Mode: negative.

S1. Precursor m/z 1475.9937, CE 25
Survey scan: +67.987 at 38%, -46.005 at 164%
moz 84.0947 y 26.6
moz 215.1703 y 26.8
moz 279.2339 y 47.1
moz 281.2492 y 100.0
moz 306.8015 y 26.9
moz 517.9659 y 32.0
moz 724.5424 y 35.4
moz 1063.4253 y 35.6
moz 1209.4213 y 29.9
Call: Tentative composition C81H146NaO17P2-. Another ion of the same compound would help confirm this. tR 15.8 min.

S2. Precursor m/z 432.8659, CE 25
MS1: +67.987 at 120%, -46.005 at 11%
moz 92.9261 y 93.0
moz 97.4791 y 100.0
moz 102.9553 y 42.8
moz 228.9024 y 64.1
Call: Reads as inorganic or metal-containing ion. (p = 0.80). tR 15.6 min.

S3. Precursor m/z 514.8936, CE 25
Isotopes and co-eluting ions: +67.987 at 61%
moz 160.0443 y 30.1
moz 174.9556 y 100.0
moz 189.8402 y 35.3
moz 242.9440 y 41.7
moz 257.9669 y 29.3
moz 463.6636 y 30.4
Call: Reads as inorganic or metal-containing ion. (p = 0.65). tR 15.8 min.

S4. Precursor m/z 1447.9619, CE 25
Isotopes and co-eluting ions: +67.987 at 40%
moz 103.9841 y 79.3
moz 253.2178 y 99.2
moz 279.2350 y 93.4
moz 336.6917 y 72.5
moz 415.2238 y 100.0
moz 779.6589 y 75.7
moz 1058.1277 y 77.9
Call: Tentative composition C79H142NaO17P2-. Another ion of the same compound would help confirm this. Some main peaks are unassigned, so the spectrum may be mixed. tR 15.5 min.

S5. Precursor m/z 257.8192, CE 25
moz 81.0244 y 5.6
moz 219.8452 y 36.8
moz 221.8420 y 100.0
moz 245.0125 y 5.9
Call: Reads as inorganic or metal-containing ion. (p = 0.65). tR 15.8 min.

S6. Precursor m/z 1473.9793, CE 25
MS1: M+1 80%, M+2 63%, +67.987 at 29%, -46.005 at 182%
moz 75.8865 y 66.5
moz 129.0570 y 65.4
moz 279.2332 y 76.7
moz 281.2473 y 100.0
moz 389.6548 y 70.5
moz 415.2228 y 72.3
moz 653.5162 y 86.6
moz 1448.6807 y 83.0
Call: Tentative composition C81H144NaO17P2-. Another ion of the same compound would help confirm this. tR 15.6 min.

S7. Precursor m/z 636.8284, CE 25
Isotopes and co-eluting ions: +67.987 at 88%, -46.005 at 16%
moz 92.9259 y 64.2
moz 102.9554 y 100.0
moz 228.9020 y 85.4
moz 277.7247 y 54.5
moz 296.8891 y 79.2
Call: Reads as inorganic or metal-containing ion. (p = 0.65). tR 15.7 min.

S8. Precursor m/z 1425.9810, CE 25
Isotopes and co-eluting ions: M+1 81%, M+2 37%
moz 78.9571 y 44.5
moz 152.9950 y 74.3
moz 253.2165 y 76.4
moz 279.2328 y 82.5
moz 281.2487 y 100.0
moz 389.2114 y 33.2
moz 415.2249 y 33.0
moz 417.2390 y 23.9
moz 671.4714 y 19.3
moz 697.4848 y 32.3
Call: Tentative composition C79H143O17P2-. Class: Glycerophospholipids. (p = 0.69). tR 15.5 min.
Peak assignments: 152.9950 C3H6O5P-; 253.2165 C16H29O2-; 279.2328 C18H31O2-; 281.2487 C18H33O2-; 389.2114 C26H29O3-; 415.2249 C21H36O6P-

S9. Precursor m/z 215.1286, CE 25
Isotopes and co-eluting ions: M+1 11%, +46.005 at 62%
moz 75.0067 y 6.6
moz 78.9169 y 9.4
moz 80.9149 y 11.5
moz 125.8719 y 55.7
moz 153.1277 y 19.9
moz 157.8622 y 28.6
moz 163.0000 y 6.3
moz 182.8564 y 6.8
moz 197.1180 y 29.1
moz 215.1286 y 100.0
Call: C11H19O4-; most likely C11H20O4 as [M-H]-. No structure assigned. tR 15.8 min.

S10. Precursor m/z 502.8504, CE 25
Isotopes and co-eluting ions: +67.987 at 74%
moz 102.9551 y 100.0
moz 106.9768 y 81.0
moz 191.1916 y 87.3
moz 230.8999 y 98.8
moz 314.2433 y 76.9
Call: Reads as inorganic or metal-containing ion. (p = 0.65). tR 15.7 min.

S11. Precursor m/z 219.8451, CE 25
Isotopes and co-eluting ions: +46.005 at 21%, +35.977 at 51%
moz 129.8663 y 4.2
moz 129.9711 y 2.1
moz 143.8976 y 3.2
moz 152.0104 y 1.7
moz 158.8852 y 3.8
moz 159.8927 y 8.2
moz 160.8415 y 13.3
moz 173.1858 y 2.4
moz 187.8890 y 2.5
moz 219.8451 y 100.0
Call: Reads as inorganic or metal-containing ion. (p = 0.80). tR 15.8 min.

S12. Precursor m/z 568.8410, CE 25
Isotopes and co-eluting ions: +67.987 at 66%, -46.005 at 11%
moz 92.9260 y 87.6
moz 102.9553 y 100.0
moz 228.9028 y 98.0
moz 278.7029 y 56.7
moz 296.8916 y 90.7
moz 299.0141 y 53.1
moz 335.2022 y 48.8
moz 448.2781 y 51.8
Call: Reads as inorganic or metal-containing ion. (p = 0.80). tR 15.7 min.

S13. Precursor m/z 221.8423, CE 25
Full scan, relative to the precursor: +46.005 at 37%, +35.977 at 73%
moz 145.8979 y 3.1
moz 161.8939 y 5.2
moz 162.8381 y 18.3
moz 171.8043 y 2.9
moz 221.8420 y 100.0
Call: Reads as inorganic or metal-containing ion. (p = 0.80). tR 15.8 min.

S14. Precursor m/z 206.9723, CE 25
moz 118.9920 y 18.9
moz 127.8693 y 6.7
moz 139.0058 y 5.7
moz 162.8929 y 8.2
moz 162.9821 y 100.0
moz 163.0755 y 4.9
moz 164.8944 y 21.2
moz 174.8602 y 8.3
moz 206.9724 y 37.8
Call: Reads as inorganic or metal-containing ion. (p = 0.80). tR 15.8 min.

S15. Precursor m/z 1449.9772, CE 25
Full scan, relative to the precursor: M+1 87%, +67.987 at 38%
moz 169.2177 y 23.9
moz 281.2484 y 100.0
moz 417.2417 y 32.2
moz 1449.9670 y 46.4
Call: A weak lead: CL 70:4, C79H146O17P2, [M+Na-2H]-. Another ion of the same compound would help confirm this. (p = 0.66). tR 15.8 min.
Peak assignments: 281.2484 C18H33O2-; 1449.9670 precursor

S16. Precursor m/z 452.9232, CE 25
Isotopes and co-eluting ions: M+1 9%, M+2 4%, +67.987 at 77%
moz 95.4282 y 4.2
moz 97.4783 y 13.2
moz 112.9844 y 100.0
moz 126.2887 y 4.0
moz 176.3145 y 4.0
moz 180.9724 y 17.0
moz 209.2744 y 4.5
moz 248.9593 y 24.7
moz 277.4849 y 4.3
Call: Reads as inorganic or metal-containing ion. (p = 0.80). tR 15.7 min.

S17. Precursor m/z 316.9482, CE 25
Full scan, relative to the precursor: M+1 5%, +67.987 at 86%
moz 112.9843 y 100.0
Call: Reads as salt cluster ion (C5HO6F6Na2-). A better scan would help confirm this. (p = 0.85). tR 15.8 min.

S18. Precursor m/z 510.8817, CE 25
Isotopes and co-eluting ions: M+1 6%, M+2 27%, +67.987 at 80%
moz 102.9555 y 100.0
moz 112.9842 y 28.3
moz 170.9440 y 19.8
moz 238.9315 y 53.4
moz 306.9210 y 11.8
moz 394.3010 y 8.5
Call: Reads as inorganic or metal-containing ion. (p = 0.80). tR 15.5 min.

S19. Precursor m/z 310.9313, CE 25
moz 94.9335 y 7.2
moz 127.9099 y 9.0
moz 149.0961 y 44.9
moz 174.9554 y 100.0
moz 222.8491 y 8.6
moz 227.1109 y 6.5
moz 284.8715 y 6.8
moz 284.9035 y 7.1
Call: Reads as inorganic or metal-containing ion. (p = 0.65) The spectrum may be mixed. tR 15.9 min.

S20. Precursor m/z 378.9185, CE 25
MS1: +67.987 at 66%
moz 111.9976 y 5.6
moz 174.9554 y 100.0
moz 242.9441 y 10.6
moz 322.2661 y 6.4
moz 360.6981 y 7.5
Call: Reads as inorganic or metal-containing ion. (p = 0.65). tR 15.8 min.

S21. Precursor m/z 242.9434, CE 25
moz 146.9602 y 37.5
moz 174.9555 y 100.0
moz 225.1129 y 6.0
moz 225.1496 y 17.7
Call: Reads as inorganic or metal-containing ion. (p = 0.80) The spectrum may be mixed. tR 15.8 min.

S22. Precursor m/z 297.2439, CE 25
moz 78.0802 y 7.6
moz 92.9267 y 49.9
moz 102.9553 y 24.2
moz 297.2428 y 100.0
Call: Tentative composition C18H33O3-. The spectrum may be mixed. tR 15.7 min.

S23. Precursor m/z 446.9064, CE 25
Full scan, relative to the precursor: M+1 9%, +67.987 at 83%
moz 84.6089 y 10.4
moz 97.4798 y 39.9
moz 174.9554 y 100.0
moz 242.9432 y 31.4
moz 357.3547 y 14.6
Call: Reads as inorganic or metal-containing ion. A better scan would help confirm this. (p = 0.78). tR 15.7 min.

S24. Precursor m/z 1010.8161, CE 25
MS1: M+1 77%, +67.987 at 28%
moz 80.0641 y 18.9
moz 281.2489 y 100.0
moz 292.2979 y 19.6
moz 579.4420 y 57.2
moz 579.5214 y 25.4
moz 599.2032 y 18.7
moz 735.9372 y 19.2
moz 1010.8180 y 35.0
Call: Tentative composition C59H113NO9P-. (p = 0.69). tR 15.6 min.
Possible structures for C59H114NO9P [M-H]- (probability): CCCCCCCCCCCC=CCCCCC(=O)OCC(COP(=O)(O)OCCNC(=O)CCCCC)OC(=O)CCCCCCCCCCCCCCCCCCCCCCCCCCCCC, p=5%; CCCCCCC=CCCCCCCCCCC(=O)OCC(COP(=O)(O)OCCNC(=O)CCCCC)OC(=O)CCCCCCCCCCCCCCCCCCCCCCCCCCCCC, p=4%; CCCCCCCCCCCC=CCCCCC(=O)OCC(COP(=O)(O)OCCNC(=O)CCCCCCC)OC(=O)CCCCCCCCCCCCCCCCCCCCCCCCCCC, p=3%; none of these, p=88%
Peak assignments: 281.2489 C18H33O2-; 579.4420 C34H62NO4P-•; 1010.8180 precursor

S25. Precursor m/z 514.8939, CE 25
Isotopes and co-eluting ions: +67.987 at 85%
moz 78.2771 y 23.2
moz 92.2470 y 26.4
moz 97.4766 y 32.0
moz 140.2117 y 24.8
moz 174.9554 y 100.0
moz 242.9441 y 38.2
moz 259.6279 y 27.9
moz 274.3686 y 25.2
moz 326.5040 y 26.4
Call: Reads as inorganic or metal-containing ion. A better scan would help confirm this. (p = 0.78). tR 15.5 min.

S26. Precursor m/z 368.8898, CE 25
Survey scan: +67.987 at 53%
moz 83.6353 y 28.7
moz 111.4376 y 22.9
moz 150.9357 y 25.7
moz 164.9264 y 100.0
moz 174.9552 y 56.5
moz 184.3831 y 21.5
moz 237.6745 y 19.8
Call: Reads as inorganic or metal-containing ion. A better scan would help confirm this. (p = 0.78). tR 15.5 min.

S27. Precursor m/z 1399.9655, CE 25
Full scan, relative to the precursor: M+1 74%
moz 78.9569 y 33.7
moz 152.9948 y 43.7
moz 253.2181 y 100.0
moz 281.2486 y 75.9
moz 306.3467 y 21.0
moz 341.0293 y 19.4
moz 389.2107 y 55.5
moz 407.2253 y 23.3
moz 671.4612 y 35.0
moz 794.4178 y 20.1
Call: A weak lead: CL 68:4, C77H142O17P2, [M-H]-. A better scan would help confirm this. (p = 0.68). tR 15.4 min.
Peak assignments: 152.9948 C3H6O5P-; 253.2181 C16H29O2-; 281.2486 C18H33O2-; 389.2107 C19H34O6P-

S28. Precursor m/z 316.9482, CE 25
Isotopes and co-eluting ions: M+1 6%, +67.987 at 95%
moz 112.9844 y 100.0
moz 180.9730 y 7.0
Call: Reads as salt cluster ion (C5HO6F6Na2-). (p = 0.95). tR 15.5 min.

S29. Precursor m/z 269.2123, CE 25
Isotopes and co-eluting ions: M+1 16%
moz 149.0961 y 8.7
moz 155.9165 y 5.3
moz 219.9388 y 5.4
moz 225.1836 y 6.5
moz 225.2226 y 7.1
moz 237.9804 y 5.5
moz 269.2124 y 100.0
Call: Tentative composition C16H29O3-. tR 15.6 min.

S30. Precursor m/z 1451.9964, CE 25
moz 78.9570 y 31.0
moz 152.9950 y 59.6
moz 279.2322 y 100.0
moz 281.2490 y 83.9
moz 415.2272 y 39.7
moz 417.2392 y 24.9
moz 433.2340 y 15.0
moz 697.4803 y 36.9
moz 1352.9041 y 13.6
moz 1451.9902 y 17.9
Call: Tentative composition C81H145O17P2-. (p = 0.66). tR 15.6 min.
Peak assignments: 152.9950 C3H6O5P-; 279.2322 C18H31O2-; 281.2490 C18H33O2-; 415.2272 C28H31O3-; 1451.9902 precursor

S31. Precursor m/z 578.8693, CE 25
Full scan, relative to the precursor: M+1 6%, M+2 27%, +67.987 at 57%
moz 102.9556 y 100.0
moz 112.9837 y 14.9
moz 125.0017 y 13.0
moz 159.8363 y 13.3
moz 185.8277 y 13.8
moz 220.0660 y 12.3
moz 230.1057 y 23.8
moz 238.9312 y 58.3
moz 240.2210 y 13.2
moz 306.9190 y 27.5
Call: Reads as inorganic or metal-containing ion. (p = 0.80). tR 15.8 min.

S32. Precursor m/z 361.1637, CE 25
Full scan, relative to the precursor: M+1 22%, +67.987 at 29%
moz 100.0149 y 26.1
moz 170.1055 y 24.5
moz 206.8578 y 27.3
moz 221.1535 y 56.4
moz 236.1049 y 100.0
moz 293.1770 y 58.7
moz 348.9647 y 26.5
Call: Tentative composition C18H26NaO6-. Another ion of the same compound would help confirm this. tR 15.6 min.

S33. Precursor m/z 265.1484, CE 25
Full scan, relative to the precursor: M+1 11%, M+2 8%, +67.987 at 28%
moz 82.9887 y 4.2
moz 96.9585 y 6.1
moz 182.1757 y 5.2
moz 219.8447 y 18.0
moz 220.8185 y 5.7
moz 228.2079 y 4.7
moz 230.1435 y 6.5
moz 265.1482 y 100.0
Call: Reads as inorganic or metal-containing ion. A better scan would help confirm this. (p = 0.78). tR 15.5 min.

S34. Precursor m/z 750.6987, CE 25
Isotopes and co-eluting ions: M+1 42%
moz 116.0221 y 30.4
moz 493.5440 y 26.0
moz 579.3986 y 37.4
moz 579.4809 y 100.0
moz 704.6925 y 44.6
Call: Tentative composition C47H92NO5-. Some main peaks are unassigned, so the spectrum may be mixed. tR 15.6 min.

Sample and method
Source: Homo sapiens
Mass spectrometer: Thermo Q Exactive Orbitrap
Preparation in this study: Cell pellets extracted with methanol-chloroform, organic phase dried and reconstituted in 50% isopropanol/acetonitrile; reversed-phase C18 UPLC (CSH), Q Exactive Orbitrap, DDA, positive and negative modes.
Method: negative ion mode
Genotype: STBD1 knockdown (shSTBD1)
Strain: RCC4
Material: renal cancer cells
Medium: DMEM with 10% fetal bovine serum
Extract: methanol-chloroform lipid extraction
Title: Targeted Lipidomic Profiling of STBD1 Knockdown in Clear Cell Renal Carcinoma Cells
